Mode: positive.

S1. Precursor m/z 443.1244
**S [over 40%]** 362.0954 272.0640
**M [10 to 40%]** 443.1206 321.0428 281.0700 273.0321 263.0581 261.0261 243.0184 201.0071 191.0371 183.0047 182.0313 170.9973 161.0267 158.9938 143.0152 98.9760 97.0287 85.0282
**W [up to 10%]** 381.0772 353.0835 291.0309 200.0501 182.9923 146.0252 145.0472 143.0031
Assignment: Losses from the precursor: C6H10O5 to 281.0700, C6H12O6 to 263.0581. tR 0.7 min.

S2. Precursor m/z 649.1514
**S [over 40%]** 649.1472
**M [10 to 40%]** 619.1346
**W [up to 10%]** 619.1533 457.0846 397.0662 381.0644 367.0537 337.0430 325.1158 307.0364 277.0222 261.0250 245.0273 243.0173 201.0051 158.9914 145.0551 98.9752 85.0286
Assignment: Formula candidates: C28H29N2O16+ (score 0.12, explains 95%). tR 0.8 min.

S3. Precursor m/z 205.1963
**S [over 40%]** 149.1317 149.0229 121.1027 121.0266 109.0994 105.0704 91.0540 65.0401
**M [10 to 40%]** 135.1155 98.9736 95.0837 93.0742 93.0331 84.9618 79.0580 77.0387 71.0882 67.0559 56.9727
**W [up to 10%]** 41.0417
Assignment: The ion is C15H25+. Much of the strong signal is not assigned to this ion. tR 0.9 min.

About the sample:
Source given for the study: unidentified soil organisms
Instrument: TripleTOF 5600
Method: positive mode, TripleTOF 5600
Material: soil
Data set: Nitrogen deposition soil samples
Accession: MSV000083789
